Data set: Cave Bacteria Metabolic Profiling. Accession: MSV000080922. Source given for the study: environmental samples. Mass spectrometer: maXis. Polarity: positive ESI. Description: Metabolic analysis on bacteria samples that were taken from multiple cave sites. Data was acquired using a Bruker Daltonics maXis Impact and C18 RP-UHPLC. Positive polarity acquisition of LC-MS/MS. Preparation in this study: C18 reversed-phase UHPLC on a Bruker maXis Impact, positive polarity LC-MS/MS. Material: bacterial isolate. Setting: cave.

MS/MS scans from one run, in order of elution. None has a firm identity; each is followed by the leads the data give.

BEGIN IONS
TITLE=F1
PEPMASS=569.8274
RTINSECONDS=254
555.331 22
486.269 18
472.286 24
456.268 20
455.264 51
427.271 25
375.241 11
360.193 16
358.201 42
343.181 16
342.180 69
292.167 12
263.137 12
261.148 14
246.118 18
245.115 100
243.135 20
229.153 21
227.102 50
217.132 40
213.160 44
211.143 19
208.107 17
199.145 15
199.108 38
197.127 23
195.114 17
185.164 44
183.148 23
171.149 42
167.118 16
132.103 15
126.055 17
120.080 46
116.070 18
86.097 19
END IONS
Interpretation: Low-mass fragments fit 116.070 C5H10NO2+, 86.097 C5H12N+. Possible markers: 86.097 (leucine or isoleucine immonium).

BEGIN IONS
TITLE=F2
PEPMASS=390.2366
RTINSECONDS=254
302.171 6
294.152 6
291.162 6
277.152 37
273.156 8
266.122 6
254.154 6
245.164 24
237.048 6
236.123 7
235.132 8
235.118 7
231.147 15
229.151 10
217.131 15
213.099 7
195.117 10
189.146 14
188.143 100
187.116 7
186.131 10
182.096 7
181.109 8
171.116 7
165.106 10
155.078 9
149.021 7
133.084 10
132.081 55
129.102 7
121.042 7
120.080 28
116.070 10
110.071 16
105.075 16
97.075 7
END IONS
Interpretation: Best ion formula, uncertain: C21H32N3O4+. A better scan would help confirm this.
Assigned peaks: 294.152 = C19H20NO2+; 277.152 = C15H21N2O3+; 254.154 = C17H20NO+; 245.164 = C15H21N2O+; 235.132 = C14H19O3+; 195.117 = C15H15+; 188.143 = C13H18N+; 182.096 = C13H12N+; 171.116 = C13H15+; 132.081 = C9H10N+; 129.102 = C6H13N2O+; 120.080 = C8H10N+; 116.070 = C5H10NO2+; 110.071 = C5H8N3+; 97.075 = C5H9N2+

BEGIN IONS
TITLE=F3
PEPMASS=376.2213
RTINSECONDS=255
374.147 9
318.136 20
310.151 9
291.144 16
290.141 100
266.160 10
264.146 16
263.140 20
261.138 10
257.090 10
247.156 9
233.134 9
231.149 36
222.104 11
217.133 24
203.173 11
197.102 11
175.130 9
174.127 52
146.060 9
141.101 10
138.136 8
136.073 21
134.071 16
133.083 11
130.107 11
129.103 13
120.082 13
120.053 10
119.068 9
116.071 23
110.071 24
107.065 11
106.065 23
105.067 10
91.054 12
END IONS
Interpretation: Best ion formula, uncertain: C20H30N3O4+. A better scan would help confirm this.
Assigned peaks: 290.141 = C16H20NO4+; 263.140 = C14H19N2O3+; 261.138 = C18H17N2+; 233.134 = C18H17+; 231.149 = C14H19N2O+; 217.133 = C13H17N2O+; 174.127 = C12H16N+; 146.060 = C9H8NO+; 141.101 = C7H13N2O+; 136.073 = C3H10N3O3+; 134.071 = C7H8N3+; 129.103 = C6H13N2O+; 120.082 = C8H10N+; 116.071 = C5H10NO2+; 110.071 = C5H8N3+; 106.065 = C7H8N+; 105.067 = C3H9N2O2+; 91.054 = C7H7+

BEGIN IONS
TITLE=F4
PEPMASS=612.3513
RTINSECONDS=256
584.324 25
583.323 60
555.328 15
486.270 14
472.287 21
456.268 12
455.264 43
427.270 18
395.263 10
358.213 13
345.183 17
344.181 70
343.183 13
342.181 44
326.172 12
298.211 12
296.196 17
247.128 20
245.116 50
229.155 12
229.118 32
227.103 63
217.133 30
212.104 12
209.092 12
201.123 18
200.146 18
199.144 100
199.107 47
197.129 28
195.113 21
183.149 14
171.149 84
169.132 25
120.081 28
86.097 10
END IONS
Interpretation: Low-mass fragments fit 86.097 C5H12N+.

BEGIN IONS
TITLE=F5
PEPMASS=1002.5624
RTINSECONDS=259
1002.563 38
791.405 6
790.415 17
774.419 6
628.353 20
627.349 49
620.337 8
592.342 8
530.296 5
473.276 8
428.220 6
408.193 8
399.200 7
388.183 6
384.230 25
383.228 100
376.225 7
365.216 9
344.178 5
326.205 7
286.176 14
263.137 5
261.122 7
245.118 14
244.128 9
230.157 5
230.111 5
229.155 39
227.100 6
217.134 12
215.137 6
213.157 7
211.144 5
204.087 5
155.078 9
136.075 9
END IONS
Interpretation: Ion C52H76N9O11+, likely [M+H]+ of C52H75N9O11; structure open.
Assigned peaks: 1002.563 = C52H76N9O11+ (precursor); 217.134 = C13H17N2O+; 136.075 = C8H10NO+

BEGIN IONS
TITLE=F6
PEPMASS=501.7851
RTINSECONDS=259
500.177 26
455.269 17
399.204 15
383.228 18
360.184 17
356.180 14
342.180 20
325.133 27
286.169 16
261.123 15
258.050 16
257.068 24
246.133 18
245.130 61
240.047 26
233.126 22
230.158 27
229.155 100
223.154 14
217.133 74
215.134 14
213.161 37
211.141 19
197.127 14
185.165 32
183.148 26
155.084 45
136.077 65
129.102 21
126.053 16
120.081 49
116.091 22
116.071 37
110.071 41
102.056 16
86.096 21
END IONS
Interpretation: Low-mass fragments fit 116.071 C5H10NO2+, 102.056 C4H8NO2+, 86.096 C5H12N+. Possible markers: 86.096 (leucine or isoleucine immonium).

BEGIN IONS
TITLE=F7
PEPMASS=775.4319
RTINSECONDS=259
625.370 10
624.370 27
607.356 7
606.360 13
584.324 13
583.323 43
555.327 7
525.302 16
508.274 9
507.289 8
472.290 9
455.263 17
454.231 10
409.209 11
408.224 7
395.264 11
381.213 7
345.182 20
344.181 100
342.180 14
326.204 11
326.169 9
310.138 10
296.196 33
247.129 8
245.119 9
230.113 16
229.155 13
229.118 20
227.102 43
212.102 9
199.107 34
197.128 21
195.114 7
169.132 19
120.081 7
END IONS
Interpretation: Best ion formula, uncertain: C40H60N6NaO8+. Another ion of the same compound would help confirm this.
Assigned peaks: 120.081 = C8H10N+

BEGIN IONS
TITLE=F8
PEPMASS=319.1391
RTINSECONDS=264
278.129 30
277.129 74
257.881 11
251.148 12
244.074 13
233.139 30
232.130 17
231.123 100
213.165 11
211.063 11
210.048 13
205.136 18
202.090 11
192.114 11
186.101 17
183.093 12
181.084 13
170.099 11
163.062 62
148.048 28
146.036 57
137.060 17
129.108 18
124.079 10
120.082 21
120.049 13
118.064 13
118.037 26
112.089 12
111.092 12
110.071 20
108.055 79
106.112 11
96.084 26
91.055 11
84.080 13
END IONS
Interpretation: Best ion formula, uncertain: C15H19N4O4+. A better scan would help confirm this.
Assigned peaks: 277.129 = C13H17N4O3+; 244.074 = C12H10N3O3+; 233.139 = C12H17N4O+; 231.123 = C12H15N4O+; 192.114 = C10H14N3O+; 186.101 = C11H12N3+; 183.093 = C12H11N2+; 170.099 = C12H12N+; 163.062 = C7H7N4O+; 146.036 = C7H4N3O+; 137.060 = C8H9O2+; 120.082 = C8H10N+; 118.064 = C8H8N+; 111.092 = C6H11N2+; 110.071 = C5H8N3+; 108.055 = C5H6N3+; 91.055 = C7H7+; 84.080 = C5H10N+

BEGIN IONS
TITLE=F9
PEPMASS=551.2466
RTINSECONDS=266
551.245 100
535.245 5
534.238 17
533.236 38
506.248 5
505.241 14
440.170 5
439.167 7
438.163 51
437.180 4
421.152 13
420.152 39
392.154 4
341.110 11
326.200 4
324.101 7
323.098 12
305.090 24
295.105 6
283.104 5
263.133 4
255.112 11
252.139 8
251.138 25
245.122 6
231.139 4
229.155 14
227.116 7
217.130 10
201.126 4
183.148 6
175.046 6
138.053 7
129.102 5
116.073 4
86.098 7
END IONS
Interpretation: Best ion formula, uncertain: C27H36N4NaO7+. A better scan would help confirm this.
Assigned peaks: 551.245 = C27H36N4NaO7+ (precursor); 533.236 = C27H34N4NaO6+; 505.241 = C26H34N4NaO5+; 420.152 = C21H23N3NaO5+; 324.101 = C17H14N3O4+; 231.139 = C15H19O2+; 129.102 = C6H13N2O+; 86.098 = C5H12N+

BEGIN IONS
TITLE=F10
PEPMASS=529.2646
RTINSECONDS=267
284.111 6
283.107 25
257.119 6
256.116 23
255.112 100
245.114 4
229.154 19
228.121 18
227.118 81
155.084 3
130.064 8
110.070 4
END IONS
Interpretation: Best ion formula, uncertain: C27H37N4O7+. Another ion of the same compound would help confirm this.
Assigned peaks: 255.112 = C15H15N2O2+; 245.114 = C10H17N2O5+; 229.154 = C11H21N2O3+; 227.118 = C14H15N2O+; 130.064 = C9H8N+

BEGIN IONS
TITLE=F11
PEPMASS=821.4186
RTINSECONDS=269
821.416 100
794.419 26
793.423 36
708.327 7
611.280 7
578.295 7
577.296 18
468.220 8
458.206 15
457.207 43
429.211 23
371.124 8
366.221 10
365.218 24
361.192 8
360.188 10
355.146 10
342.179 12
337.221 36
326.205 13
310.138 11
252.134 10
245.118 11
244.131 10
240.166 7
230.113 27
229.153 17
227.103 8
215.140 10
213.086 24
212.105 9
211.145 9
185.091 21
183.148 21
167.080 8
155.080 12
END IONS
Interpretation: Ion C41H57N8O10+, likely [M+H]+ of C41H56N8O10; structure open.
Assigned peaks: 821.416 = C41H57N8O10+ (precursor); 793.423 = C40H57N8O9+; 708.327 = C36H46N5O10+; 252.134 = C12H18N3O3+; 240.166 = C7H22N5O4+; 215.140 = C10H19N2O3+; 211.145 = C11H19N2O2+; 183.148 = C10H19N2O+

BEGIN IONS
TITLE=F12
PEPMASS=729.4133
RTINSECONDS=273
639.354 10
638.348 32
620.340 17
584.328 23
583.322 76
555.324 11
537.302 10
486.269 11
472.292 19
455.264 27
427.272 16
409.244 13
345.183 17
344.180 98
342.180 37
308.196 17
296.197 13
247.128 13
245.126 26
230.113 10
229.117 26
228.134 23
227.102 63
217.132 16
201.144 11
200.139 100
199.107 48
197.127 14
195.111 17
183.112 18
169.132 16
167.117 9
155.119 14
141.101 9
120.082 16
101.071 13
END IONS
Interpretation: Neutral losses: C3H9NO2 to 638.348. Low-mass fragments fit 101.071 C4H9N2O+.

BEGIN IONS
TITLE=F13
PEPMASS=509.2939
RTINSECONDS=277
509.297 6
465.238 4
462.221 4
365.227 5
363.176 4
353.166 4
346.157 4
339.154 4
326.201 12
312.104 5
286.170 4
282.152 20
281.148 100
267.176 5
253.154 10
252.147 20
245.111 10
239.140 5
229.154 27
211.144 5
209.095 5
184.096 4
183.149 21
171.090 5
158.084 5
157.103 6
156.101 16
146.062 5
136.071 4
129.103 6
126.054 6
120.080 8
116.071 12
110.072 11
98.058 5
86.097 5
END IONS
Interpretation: Ion C25H41N4O7+, likely [M+H]+ of C25H40N4O7; structure open. Likely class: Polypeptides.
Assigned peaks: 509.297 = C25H41N4O7+ (precursor); 465.238 = C22H33N4O7+; 365.227 = C16H33N2O7+; 339.154 = C16H23N2O6+; 267.176 = C19H23O+; 239.140 = C12H19N2O3+; 229.154 = C11H21N2O3+; 211.144 = C11H19N2O2+; 183.149 = C10H19N2O+; 171.090 = C11H11N2+; 136.071 = C3H10N3O3+; 129.103 = C6H13N2O+; 126.054 = C6H8NO2+; 120.080 = C8H10N+; 116.071 = C5H10NO2+; 110.072 = C5H8N3+; 86.097 = C5H12N+

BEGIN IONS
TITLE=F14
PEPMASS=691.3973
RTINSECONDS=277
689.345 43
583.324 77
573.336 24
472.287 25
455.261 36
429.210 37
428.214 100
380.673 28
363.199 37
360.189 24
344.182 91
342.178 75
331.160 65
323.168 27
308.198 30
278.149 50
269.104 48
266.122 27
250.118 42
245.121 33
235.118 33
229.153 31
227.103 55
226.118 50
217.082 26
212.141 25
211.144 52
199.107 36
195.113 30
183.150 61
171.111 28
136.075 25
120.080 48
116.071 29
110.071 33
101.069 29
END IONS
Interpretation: Low-mass fragments fit 116.071 C5H10NO2+, 101.069 C4H9N2O+.

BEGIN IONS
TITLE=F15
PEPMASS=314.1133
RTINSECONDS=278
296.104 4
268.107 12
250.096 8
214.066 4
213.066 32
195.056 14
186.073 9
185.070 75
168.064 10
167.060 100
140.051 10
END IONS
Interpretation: [M+H]+ of C16H15N3O4; best candidate, uncertain: CC(O)C(NC(=O)c1cc2c(cn1)[nH]c1ccccc12)C(=O)O.
Chance of each structure for C16H15N3O4 [M+H]+: CC(O)C(NC(=O)c1cc2c(cn1)[nH]c1ccccc12)C(=O)O, p=0.61; CC(O)C(NC(=O)c1nccc2c1[nH]c1ccccc12)C(=O)O (in silico), p=0.04; other, p=0.35
Assigned peaks: 268.107 = C15H14N3O2+; 250.096 = C15H12N3O+; 213.066 = C12H9N2O2+; 195.056 = C12H7N2O+; 185.070 = C11H9N2O+; 167.060 = C11H7N2+; 140.051 = C10H6N+
